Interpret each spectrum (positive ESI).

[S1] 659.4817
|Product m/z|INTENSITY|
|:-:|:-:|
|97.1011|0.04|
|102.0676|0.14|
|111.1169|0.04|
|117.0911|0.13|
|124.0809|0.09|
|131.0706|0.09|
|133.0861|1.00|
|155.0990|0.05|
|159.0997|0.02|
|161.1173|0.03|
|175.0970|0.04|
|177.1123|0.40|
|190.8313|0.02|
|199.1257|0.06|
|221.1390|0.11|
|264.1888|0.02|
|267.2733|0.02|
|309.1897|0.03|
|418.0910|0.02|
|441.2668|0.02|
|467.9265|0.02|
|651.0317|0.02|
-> Low-mass fragments fit 133.0861 C6H13O3+, 131.0706 C6H11O3+, 117.0911 C6H13O2+. It comes off at 27.2 min.

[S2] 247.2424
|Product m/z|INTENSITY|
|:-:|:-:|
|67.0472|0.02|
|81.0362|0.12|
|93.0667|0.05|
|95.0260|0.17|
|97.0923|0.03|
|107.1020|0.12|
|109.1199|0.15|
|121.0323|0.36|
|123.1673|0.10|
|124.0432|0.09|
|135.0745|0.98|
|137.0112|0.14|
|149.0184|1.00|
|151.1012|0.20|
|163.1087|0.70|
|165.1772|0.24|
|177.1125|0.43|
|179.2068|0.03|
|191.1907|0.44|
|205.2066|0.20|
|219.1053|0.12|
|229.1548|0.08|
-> Composition C18H31+; not identified further. This scan alone may not settle the call. Some main peaks are unassigned, so the spectrum may be mixed. It comes off at 27.5 min.

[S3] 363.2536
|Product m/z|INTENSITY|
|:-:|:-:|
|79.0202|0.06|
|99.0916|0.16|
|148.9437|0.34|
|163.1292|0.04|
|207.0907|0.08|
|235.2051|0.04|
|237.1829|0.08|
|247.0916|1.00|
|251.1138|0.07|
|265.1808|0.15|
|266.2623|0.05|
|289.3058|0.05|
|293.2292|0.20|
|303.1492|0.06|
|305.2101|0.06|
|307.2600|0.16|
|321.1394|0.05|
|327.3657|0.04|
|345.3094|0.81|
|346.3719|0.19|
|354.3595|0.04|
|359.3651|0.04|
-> Composition C22H35O4+; not identified further. This scan alone may not settle the call. Some main peaks are unassigned, so the spectrum may be mixed. It comes off at 27.6 min.

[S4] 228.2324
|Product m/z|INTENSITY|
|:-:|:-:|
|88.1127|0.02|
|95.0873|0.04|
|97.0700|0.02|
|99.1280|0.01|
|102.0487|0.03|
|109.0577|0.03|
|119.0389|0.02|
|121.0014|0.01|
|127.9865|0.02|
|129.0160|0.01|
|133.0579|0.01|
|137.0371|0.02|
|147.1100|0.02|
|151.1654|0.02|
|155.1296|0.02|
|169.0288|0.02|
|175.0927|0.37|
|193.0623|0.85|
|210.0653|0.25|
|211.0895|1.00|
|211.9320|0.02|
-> Tentative composition C14H30NO+. This scan alone may not settle the call. Some main peaks are unassigned, so the spectrum may be mixed. It comes off at 27.6 min.

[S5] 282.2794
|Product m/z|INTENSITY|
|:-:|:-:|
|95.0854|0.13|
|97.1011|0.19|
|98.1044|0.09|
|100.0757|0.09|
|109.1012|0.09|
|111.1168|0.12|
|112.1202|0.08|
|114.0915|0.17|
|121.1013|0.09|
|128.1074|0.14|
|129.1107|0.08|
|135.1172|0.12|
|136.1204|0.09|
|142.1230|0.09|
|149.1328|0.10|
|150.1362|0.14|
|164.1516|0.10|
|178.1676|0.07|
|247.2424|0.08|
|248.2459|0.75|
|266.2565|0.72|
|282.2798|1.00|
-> Composition C18H36NO+; not identified further. It comes off at 27.7 min.

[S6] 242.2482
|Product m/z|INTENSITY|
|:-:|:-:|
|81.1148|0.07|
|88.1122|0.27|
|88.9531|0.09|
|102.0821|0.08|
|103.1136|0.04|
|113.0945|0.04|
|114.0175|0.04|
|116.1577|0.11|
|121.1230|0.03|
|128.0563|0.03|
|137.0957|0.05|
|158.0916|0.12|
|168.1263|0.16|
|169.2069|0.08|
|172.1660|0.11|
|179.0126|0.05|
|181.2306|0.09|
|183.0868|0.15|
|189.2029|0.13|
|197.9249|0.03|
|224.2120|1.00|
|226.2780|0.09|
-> Tentative composition C15H32NO+. It comes off at 27.8 min.

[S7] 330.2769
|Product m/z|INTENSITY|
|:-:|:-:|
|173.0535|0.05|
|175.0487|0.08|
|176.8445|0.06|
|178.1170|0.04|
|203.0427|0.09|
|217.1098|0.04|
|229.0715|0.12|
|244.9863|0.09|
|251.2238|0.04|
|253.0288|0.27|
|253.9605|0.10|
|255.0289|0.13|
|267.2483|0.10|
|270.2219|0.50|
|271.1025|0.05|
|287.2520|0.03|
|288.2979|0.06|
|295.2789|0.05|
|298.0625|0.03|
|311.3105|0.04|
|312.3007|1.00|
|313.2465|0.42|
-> Tentative composition C20H37NNaO+. This ion alone may not settle the call. It comes off at 27.8 min.

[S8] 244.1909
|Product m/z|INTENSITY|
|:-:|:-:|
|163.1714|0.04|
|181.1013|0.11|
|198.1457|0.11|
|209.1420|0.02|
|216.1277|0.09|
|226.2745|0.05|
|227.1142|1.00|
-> Tentative composition C13H26NO3+. This scan alone may not settle the call. Some main peaks are unassigned, so the spectrum may be mixed. It comes off at 27.9 min.

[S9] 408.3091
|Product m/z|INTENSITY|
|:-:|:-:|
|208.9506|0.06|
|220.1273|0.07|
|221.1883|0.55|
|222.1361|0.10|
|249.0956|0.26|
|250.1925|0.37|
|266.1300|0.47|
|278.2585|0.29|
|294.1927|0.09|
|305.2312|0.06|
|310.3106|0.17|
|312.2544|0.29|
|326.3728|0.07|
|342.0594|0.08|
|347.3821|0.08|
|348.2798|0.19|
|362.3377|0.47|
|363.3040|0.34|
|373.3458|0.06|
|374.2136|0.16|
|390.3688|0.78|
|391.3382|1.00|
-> Tentative composition C24H42NO4+. This scan alone may not settle the call. Some main peaks are unassigned, so the spectrum may be mixed. It comes off at 27.9 min.

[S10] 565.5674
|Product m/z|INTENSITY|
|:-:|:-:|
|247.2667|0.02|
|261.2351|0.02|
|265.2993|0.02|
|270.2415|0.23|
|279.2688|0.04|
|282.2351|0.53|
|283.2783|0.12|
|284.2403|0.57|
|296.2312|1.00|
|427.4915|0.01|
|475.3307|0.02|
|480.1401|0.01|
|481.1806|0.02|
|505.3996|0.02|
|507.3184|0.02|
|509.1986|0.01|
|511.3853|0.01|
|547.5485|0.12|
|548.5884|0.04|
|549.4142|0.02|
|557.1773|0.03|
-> Composition C36H73N2O2+; not identified further. This scan alone may not settle the call. Some main peaks are unassigned, so the spectrum may be mixed. It comes off at 28.0 min.

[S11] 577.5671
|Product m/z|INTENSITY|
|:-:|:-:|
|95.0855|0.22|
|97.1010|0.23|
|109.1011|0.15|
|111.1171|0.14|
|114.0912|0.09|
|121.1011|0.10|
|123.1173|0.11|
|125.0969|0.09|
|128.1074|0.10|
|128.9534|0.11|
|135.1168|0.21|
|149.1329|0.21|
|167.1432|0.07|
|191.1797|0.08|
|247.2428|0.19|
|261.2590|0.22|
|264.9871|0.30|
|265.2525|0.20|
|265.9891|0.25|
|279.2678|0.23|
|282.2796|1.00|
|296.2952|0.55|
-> Low-mass fragments fit 167.1432 C11H19O+, 149.1329 C11H17+, 135.1168 C10H15+, 128.1074 C7H14NO+, 125.0969 C8H13O+, 123.1173 C9H15+, 121.1011 C9H13+, 111.1171 C8H15+, 109.1011 C8H13+, 97.1010 C7H13+, 95.0855 C7H11+. It comes off at 28.0 min.

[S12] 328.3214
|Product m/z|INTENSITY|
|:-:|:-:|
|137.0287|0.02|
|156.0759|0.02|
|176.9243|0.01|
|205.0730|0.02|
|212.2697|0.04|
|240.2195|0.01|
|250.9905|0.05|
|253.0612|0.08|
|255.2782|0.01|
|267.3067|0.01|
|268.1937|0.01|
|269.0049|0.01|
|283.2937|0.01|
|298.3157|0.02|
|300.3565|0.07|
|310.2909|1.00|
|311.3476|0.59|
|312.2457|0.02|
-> Composition C20H42NO2+; not identified further. Some main peaks are unassigned, so the spectrum may be mixed. It comes off at 28.1 min.

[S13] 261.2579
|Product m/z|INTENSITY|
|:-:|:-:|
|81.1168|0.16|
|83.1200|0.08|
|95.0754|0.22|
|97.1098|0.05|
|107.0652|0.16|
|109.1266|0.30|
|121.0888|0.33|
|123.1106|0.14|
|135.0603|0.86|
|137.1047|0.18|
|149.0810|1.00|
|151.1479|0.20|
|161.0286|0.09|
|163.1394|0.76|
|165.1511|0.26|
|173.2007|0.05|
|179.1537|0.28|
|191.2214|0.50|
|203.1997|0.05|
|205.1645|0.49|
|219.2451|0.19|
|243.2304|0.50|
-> Composition C19H33+; not identified further. This scan alone may not settle the call. Some main peaks are unassigned, so the spectrum may be mixed. It comes off at 28.1 min.

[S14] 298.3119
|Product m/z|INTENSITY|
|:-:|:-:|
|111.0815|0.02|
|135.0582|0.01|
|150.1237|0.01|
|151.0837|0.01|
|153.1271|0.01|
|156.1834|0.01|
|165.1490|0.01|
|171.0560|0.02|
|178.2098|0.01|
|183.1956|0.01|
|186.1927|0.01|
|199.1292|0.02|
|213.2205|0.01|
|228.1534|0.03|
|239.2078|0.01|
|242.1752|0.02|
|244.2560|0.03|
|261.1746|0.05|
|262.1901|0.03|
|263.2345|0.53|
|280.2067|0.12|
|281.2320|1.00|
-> Tentative composition C19H40NO+. This scan alone may not settle the call. Some main peaks are unassigned, so the spectrum may be mixed. It comes off at 28.2 min.

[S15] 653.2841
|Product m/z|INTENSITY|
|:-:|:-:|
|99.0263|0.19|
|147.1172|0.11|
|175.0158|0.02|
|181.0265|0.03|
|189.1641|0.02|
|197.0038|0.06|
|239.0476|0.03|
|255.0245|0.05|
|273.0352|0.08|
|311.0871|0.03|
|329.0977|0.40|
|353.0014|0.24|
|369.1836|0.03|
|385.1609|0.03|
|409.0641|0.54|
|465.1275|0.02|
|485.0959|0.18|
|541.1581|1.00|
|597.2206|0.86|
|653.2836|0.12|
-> Ranked ion formulas (unconfirmed): C36H42N2NaO8+ (score 0.12, explains 94%). Losses from the precursor: C4H8 to 597.2206. Low-mass fragments fit 147.1172 C11H15+. It comes off at 28.2 min.

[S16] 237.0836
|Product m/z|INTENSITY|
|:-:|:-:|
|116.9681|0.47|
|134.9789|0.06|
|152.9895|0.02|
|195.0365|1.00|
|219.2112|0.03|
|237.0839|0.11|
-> Likely calcium adduct ion: CaC8H21O3S+. Estimated probability 0.93. It comes off at 28.2 min.

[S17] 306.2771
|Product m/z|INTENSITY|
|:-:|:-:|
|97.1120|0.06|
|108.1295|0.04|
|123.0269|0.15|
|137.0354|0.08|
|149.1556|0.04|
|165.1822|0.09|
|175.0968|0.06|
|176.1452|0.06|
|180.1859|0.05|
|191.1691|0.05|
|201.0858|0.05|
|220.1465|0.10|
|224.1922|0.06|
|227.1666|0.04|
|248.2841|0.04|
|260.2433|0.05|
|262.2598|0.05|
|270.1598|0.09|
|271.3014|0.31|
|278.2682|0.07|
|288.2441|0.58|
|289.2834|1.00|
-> Tentative composition C18H37NNaO+. This ion alone may not settle the call. It comes off at 28.3 min.

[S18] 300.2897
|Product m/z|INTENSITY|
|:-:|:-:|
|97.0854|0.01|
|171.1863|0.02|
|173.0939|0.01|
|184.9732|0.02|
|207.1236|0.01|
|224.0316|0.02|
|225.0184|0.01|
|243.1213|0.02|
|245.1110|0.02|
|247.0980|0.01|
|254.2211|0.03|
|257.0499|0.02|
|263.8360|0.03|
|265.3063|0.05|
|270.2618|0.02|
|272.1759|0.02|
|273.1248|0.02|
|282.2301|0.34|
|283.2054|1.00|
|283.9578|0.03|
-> Composition C18H38NO2+; not identified further. Some main peaks are unassigned, so the spectrum may be mixed. It comes off at 28.4 min.

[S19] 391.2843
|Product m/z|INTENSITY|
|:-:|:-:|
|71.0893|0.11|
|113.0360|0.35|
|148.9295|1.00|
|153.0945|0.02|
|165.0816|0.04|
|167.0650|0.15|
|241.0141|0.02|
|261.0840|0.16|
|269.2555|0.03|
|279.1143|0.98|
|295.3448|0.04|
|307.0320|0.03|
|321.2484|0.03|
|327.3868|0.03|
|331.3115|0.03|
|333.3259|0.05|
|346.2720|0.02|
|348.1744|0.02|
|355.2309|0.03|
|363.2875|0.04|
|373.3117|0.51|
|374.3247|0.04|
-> Tentative composition C24H39O4+. This scan alone may not settle the call. Some main peaks are unassigned, so the spectrum may be mixed. It comes off at 28.4 min.

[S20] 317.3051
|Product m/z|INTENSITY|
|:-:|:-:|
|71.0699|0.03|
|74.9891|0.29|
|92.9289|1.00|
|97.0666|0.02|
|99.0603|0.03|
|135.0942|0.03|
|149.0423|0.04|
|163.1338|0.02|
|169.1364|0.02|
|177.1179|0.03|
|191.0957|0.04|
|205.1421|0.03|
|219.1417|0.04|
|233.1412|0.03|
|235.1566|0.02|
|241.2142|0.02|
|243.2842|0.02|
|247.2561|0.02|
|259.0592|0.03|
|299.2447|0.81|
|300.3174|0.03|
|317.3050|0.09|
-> Composition C19H41O3+; not identified further. This scan alone may not settle the call. Some main peaks are unassigned, so the spectrum may be mixed. It comes off at 28.4 min.

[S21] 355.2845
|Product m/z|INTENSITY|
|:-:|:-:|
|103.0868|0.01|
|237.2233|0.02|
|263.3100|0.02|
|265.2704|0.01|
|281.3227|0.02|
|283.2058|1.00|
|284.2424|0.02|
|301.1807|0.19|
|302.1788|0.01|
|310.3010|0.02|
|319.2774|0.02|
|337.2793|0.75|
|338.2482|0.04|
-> Composition C21H39O4+; not identified further. This scan alone may not settle the call. Some main peaks are unassigned, so the spectrum may be mixed. It comes off at 28.4 min.

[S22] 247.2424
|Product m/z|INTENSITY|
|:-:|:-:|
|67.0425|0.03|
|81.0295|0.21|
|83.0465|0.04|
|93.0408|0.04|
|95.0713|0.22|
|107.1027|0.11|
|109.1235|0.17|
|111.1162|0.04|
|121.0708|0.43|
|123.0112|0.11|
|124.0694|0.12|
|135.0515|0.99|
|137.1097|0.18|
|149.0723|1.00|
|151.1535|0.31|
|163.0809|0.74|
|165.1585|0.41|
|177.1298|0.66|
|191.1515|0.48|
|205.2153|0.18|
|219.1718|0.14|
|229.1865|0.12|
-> Composition C18H31+; not identified further. This scan alone may not settle the call. Some main peaks are unassigned, so the spectrum may be mixed. It comes off at 28.6 min.

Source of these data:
Sample origin: Homo sapiens
Mass spectrometer: LTQ Orbitrap Velos
Material: Calu-3 2B4 cells
Method: lipidomics, positive mode
Treatment: MERS-CoV delta16 mutant infection
Time: 24 hours
Project: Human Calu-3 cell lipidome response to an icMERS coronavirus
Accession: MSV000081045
